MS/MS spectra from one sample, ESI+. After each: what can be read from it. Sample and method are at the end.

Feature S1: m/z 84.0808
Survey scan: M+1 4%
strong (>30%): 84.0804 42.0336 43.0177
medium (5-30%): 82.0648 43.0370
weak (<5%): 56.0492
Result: Ion formula probably C5H10N+. tR 7.0 min. CE 35.

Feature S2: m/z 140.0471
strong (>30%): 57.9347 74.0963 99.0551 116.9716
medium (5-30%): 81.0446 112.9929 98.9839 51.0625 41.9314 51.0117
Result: Composition C5H11KNO+; not identified further. Another ion of the same compound would help confirm this. Some main peaks are unassigned, so the spectrum may be mixed. The spectrum may be mixed. tR 7.1 min. CE 35.

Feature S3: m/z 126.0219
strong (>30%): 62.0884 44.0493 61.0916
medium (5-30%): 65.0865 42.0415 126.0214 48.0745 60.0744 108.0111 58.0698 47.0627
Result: Ion formula probably C2H8NO3S+. Possibly formed in the source. Some main peaks are unassigned, so the spectrum may be mixed. The spectrum may be mixed. tR 7.4 min. CE 35.

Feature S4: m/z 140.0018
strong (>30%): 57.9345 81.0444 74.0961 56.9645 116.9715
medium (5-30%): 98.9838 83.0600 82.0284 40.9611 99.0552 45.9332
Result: Reads as inorganic or metal-containing ion. This scan alone may not settle the call. The spectrum may be mixed. tR 7.1 min. CE 35.

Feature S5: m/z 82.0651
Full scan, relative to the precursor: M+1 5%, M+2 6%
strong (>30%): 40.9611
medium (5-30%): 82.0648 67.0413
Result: Ion formula probably C5H8N+. Some main peaks are unassigned, so the spectrum may be mixed. tR 7.0 min. CE 35.

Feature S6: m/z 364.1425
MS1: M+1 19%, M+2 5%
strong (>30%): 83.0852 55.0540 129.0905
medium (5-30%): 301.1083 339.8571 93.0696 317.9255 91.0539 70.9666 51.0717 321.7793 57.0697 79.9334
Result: Ranked ion formulas (unconfirmed): C15H26NO7S+ (score 0.55, explains 65%). Assuming C15H26NO7S+: main product ions: 129.0905 C7H13O2+, 93.0696 C7H9+, 91.0539 C7H7+, 83.0852 C6H11+, 57.0697 C4H9+, 55.0540 C4H7+. tR 6.1 min. CE 35.

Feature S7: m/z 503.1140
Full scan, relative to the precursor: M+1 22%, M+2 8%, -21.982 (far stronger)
strong (>30%): 374.0345 [C13H13N5NaO3S2+] 343.0162
medium (5-30%): 346.0397 [C12H13N5NaO2S2+] 216.0435 330.0448 215.0357 266.0465 86.0961 [C5H12N+] 162.0217 [C5H8NO3S+] 418.0245 [C14H13N5NaO5S2+ loss of C5H11N] 234.0179 299.0267 246.0418 147.9937 [C4H3N3NaS+]
Result: Likely Cefepime, CON=C(C(=O)NC1C(=O)N2C(C(=O)[O-])=C(C[N+]3(C)CCCC3)CSC12)c1csc(N)n1 (C19H24N6O5S2, [M+Na]+). tR 6.8 min. CE 35.
Candidates for C19H24N6O5S2 [M+Na]+, with the chance of each: 80% Cefepime, CON=C(C(=O)NC1C(=O)N2C(C(=O)[O-])=C(C[N+]3(C)CCCC3)CSC12)c1csc(N)n1; 20% none of these

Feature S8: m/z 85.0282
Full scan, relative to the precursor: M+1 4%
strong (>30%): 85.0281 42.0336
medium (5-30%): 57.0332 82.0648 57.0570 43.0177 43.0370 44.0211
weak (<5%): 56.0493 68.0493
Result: Composition C4H5O2+; not identified further. Possibly formed in the source. tR 7.1 min. CE 35.

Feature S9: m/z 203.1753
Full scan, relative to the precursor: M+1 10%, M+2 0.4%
strong (>30%): 102.0910 [C5H12NO+]
medium (5-30%): 85.0883 84.0805 [C5H10N+]
Result: Composition C10H23N2O2+; not identified further. tR 7.0 min. CE 35.

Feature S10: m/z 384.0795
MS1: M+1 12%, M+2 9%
strong (>30%): 85.0103 [C4H5S+] 125.0038 [C4H3N3S+•] 113.0289 227.0479 [C9H11N2O3S+] 167.0267 [C7H7N2OS+] 126.0116 [C4H4N3S+]
medium (5-30%): 199.0529 [C8H11N2O2S+] 124.0211 [C6H6NS+] 80.0491 [C5H6N+] 112.0211 [C5H6NS+] 152.0159 [C7H6NOS+] 201.0434 184.0422 [C8H10NO2S+] 107.0600 [C6H7N2+]
Result: Ion C14H18N5O4S2+, likely [M+H]+ of C14H17N5O4S2; structure open. tR 5.8 min. CE 35.
Candidates for C14H17N5O4S2 [M+H]+, with the chance of each: 11% COCC1=CSC2C(NC(=O)C(=NOC)c3csc(N)n3)C(=O)N2C1 (in silico); 89% none of these

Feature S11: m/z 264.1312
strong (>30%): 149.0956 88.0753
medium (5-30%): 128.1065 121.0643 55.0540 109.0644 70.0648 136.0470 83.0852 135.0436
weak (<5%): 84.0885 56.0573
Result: Low-mass fragments fit 128.1065 C7H14NO+, 121.0643 C8H9O+, 109.0644 C7H9O+, 88.0753 C4H10NO+, 83.0852 C6H11+, 70.0648 C4H8N+, 55.0540 C4H7+. The spectrum may be mixed. tR 6.6 min. CE 35.

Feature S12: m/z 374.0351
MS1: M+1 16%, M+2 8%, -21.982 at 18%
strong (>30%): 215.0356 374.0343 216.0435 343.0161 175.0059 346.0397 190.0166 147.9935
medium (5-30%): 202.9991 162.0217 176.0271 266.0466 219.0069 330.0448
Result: Precursor loses CO to 346.0397, CO2 to 330.0448. tR 6.8 min. CE 35.

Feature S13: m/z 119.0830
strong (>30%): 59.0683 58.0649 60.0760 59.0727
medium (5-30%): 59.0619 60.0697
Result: Low-mass fragments fit 58.0649 C3H8N+. The spectrum may be mixed. tR 6.7 min. CE 35.

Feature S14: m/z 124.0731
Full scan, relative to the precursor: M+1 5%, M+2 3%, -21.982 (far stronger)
strong (>30%): 42.0336 [C2H4N+ loss of C3H7NaO] 83.0600
medium (5-30%): 124.0730 [C5H11NNaO+ (precursor)] 107.0598 66.0336
weak (<5%): 80.0493 106.0647
Result: Ion C5H11NNaO+, likely [M+Na]+ of C5H11NO; structure open. Another ion of the same compound would help confirm this. tR 7.1 min. CE 35.

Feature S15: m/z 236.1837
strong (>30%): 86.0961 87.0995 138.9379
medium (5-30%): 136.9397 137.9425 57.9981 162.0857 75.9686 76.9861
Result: Composition C14H23N2O+; not identified further. What was isolated is the M+1 isotope of that ion. The spectrum may be mixed. tR 6.9 min. CE 35.

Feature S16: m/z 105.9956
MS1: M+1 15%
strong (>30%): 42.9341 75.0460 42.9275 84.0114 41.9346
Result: Reads as inorganic or metal-containing ion. tR 7.4 min. CE 35.

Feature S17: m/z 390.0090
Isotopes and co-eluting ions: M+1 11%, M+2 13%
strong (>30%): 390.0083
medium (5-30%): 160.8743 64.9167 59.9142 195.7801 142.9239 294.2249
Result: Reads as inorganic or metal-containing ion. tR 6.8 min. CE 35.

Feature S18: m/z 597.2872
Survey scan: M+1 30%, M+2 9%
strong (>30%): 464.2822 126.0218 [C2H8NO3S+]
medium (5-30%): 339.2679 [C24H35O+] 208.0636 [C7H14NO4S+] 201.1636 [C15H21+] 321.2574 [C24H33+] 215.1793 [C16H23+] 161.1323 [C12H17+] 175.1481 [C13H19+] 147.1167 [C11H15+] 149.1324 [C11H17+] 135.1167 [C10H15+] 121.1010 [C9H13+] 107.0854 [C8H11+]
Result: Composition C26H49N2O9S2+; not identified further. Likely class: Steroids and steroid derivatives. tR 5.9 min. CE 35.

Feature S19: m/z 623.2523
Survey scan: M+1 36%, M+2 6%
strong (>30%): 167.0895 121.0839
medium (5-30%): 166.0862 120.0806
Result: Low-mass fragments fit 166.0862 C9H12NO2+, 120.0806 C8H10N+. Commonly read as 120.0806 (phenylalanine immonium), though other structures fit. tR 6.6 min. CE 35.

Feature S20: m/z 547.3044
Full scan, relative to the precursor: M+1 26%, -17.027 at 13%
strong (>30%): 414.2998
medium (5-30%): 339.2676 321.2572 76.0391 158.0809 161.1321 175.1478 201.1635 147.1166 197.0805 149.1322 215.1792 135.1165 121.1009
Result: Composition C26H47N2O8S+; not identified further. tR 6.4 min. CE 35.

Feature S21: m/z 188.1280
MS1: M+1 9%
strong (>30%): 58.0649 [C3H8N+]
medium (5-30%): 188.1276 [C9H18NO3+ (precursor)] 114.0909 [C6H12NO+ loss of C3H6O2]
Result: Ion C9H18NO3+, likely [M+H]+ of C9H17NO3; structure open. tR 7.2 min. CE 35.

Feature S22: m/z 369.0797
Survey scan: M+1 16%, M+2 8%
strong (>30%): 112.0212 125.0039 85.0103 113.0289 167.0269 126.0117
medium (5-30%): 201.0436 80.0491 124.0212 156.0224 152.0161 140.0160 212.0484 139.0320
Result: Low-mass fragments fit 80.0491 C5H6N+. tR 6.2 min. CE 35.

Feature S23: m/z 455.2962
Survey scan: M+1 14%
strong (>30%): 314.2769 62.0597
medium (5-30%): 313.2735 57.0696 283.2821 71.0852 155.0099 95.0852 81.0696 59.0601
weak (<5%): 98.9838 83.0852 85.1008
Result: Composition C21H45NO7P+; not identified further. What was isolated is the M+1 isotope of that ion. tR 5.6 min. CE 35.

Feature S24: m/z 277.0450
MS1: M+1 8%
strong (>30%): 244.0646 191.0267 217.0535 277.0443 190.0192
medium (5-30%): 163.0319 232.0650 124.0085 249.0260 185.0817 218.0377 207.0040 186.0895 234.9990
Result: Unknown. tR 6.8 min. CE 35.

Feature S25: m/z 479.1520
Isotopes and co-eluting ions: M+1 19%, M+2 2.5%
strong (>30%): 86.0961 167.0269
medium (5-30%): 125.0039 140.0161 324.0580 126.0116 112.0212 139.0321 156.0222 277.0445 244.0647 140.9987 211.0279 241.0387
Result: Low-mass fragments fit 86.0961 C5H12N+. Commonly read as 86.0961 (leucine or isoleucine immonium), though other structures fit. tR 6.6 min. CE 35.

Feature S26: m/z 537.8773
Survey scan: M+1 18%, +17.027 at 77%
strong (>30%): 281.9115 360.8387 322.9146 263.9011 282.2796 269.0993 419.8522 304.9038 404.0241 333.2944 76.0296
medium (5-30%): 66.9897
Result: Reads as inorganic or metal-containing ion. tR 7.1 min. CE 35.

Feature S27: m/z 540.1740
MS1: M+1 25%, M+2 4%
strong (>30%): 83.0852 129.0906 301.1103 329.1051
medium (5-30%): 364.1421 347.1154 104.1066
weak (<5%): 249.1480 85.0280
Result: Ranked ion formulas (unconfirmed): C21H34NO13S+ (score 0.25, explains 96%). Low-mass fragments fit 129.0906 C7H13O2+, 104.1066 C5H14NO+, 83.0852 C6H11+. tR 6.1 min. CE 35.

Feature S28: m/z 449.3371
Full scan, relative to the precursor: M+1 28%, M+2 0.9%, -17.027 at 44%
strong (>30%): 414.2997 [C26H40NO3+ loss of H2O + NH3] 76.0390 [C2H6NO2+] 321.2568 [C24H33+] 339.2678 [C24H35O+] 158.0807 [C7H12NO3+] 135.1163 [C10H15+]
medium (5-30%): 161.1320 [C12H17+] 147.1164 [C11H15+] 107.0851 [C8H11+] 175.1478 [C13H19+] 213.1633 [C16H21+] 81.0696 [C6H9+] 121.1009 [C9H13+] 149.1320 [C11H17+]
Result: Ion formula probably C26H45N2O4+. tR 6.4 min. CE 35.
Candidates for C26H41NO4 [M+NH4]+, with the chance of each: 12% CC(CCC(=O)NCC(=O)O)C1CCC2C3CC=C4CC(O)CCC4(C)C3CCC12C; 88% none of these

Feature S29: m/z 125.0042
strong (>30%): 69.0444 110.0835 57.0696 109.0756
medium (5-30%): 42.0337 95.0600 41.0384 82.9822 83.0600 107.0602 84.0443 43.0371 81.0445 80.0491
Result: Not annotated. The spectrum may be mixed. tR 6.8 min. CE 35.

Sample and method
Source: Homo sapiens
Mass spectrometer: Thermo Orbitrap Fusion Lumos Tribrid
Run details: treatment: CD19 CAR T cell therapy; method: HILIC positive; clinical group: leukemia, long-term responder to CD19 CAR T therapy; time: day 28 after CAR T infusion; material: bone marrow serum; sample source: Bone marrow serum
Project: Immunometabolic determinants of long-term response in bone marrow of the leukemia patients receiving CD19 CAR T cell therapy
